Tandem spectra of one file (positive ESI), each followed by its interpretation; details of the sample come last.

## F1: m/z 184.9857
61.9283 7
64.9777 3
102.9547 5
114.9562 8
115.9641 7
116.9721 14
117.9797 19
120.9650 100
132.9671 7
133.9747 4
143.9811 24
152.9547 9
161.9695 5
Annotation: Reads as inorganic or metal-containing ion. (p = 0.80). RT = 11.9 min

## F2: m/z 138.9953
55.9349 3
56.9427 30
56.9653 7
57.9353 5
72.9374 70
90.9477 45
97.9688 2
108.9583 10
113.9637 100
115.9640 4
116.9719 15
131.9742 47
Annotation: Reads as inorganic or metal-containing ion. (p = 0.80). RT = 12.0 min

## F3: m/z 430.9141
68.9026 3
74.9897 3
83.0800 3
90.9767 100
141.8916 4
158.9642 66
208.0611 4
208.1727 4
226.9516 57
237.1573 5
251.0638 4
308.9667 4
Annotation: Likely salt cluster ion: C6H6O12Na7+. (p = 0.84). RT = 11.4 min

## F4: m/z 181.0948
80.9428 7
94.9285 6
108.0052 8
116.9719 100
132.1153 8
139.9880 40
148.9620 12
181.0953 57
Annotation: Ion formula probably C7H14N2NaO2+. Much of the strong signal is not assigned to this ion. RT = 11.6 min

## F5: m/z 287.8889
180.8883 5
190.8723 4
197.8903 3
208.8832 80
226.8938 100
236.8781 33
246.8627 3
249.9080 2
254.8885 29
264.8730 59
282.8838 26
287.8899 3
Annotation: Reads as inorganic or metal-containing ion. (p = 0.80). RT = 12.0 min

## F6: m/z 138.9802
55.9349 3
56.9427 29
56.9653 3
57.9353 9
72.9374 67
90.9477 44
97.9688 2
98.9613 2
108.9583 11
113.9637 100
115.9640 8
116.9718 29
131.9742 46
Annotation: Reads as inorganic or metal-containing ion. (p = 0.80). RT = 12.0 min

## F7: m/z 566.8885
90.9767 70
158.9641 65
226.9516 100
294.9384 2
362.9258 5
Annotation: Reads as inorganic or metal-containing ion. (p = 0.80). RT = 11.8 min

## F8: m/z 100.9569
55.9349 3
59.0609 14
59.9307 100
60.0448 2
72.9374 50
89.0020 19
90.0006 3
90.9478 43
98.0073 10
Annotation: Reads as inorganic or metal-containing ion. (p = 0.80). RT = 12.0 min

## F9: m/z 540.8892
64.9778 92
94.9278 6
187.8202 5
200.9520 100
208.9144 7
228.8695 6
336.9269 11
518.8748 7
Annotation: Reads as inorganic or metal-containing ion. (p = 0.80). RT = 11.8 min

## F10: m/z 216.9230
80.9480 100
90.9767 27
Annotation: Likely salt cluster ion: C2H2O4ClNa4+. (p = 0.97). RT = 11.8 min

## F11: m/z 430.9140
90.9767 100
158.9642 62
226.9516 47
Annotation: Likely salt cluster ion: C6H6O12Na7+. (p = 0.84). RT = 11.8 min

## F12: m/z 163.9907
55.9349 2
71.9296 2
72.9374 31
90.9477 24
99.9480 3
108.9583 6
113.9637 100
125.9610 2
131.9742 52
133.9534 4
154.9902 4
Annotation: Reads as inorganic or metal-containing ion. (p = 0.80). RT = 12.0 min

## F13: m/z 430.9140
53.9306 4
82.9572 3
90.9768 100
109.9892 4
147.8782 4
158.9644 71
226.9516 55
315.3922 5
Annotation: Likely salt cluster ion: C6H6O12Na7+. (p = 0.84). RT = 9.9 min

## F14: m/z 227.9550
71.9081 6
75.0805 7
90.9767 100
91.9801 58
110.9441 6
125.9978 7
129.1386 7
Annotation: Reads as inorganic or metal-containing ion. A better scan would help confirm this. (p = 0.78). RT = 11.9 min

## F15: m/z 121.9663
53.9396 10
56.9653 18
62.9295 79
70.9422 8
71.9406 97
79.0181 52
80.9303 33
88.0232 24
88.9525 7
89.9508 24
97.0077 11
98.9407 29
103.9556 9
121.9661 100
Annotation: Reads as inorganic or metal-containing ion. (p = 0.80). RT = 11.9 min

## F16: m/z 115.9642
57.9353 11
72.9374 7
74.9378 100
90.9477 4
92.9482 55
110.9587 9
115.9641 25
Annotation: Reads as inorganic or metal-containing ion. (p = 0.80). RT = 12.0 min

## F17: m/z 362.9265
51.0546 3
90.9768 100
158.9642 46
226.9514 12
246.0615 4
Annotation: Likely salt cluster ion: C5H5O10Na6+. (p = 0.94). RT = 11.0 min

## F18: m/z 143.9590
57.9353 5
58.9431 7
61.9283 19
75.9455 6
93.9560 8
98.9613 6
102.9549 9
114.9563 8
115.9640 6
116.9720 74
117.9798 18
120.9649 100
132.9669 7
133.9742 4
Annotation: Reads as inorganic or metal-containing ion. (p = 0.80). RT = 12.0 min

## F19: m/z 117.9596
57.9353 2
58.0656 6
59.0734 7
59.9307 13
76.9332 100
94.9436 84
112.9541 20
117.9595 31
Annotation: Reads as inorganic or metal-containing ion. (p = 0.80). RT = 12.0 min

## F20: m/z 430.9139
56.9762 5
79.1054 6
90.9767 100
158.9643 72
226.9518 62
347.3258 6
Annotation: Likely salt cluster ion: C6H6O12Na7+. (p = 0.84). RT = 10.7 min

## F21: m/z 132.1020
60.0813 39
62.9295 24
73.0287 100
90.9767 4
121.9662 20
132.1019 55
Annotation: Likely formula C6H14NO2 ([M]+, ion C6H14NO2+). Class: Organonitrogen compounds. (p = 0.80). RT = 11.7 min.
Candidates, with the chance of each: 2-formyloxyethyl(trimethyl)azanium, C[N+](C)(C)CCOC=O as [M]+ (0.44); Beta-alanine betaine, C[N+](C)(C)CCC(=O)[O-] as [M+H]+ (0.11); not listed (0.45)
Assigned peaks: 132.1019 C6H14NO2+ (precursor); 73.0287 C3H5O2+ loss of C3H9N; 60.0813 C3H10N+ loss of C3H4O2

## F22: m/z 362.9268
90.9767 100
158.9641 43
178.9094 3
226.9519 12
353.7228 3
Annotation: Likely salt cluster ion: C5H5O10Na6+. (p = 0.94). RT = 10.3 min

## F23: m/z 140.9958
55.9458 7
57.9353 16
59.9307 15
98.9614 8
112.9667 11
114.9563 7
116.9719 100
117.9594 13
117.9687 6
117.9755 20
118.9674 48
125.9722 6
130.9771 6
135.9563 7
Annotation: Reads as inorganic or metal-containing ion. (p = 0.80). RT = 12.0 min

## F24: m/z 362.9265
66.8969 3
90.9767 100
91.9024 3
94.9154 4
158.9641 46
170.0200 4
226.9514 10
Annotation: Likely salt cluster ion: C5H5O10Na6+. (p = 0.94). RT = 11.4 min

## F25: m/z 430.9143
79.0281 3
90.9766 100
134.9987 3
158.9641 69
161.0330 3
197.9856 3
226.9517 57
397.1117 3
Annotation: Likely salt cluster ion: C6H6O12Na7+. (p = 0.84). RT = 10.3 min

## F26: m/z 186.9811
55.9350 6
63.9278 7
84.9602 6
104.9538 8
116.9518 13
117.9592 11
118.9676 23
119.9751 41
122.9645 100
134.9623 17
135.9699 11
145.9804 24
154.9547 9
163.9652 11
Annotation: Reads as inorganic or metal-containing ion. (p = 0.80). RT = 11.9 min

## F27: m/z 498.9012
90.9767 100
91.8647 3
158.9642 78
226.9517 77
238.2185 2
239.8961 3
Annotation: Likely salt cluster ion: C7H3O10F6Na6+. (p = 0.96). RT = 11.9 min

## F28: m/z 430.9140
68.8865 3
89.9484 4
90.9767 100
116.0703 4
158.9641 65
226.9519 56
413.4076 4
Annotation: Likely salt cluster ion: C6H6O12Na7+. (p = 0.84). RT = 11.0 min

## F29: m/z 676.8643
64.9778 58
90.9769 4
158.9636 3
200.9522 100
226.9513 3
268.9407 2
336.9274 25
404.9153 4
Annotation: Reads as inorganic or metal-containing ion. (p = 0.80). RT = 11.9 min

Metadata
Source given for the study: environmental samples
Acquired on: Q Exactive
Sample metadata: method: C18 reversed-phase, positive mode, Q Exactive DDA; material: soil
Study: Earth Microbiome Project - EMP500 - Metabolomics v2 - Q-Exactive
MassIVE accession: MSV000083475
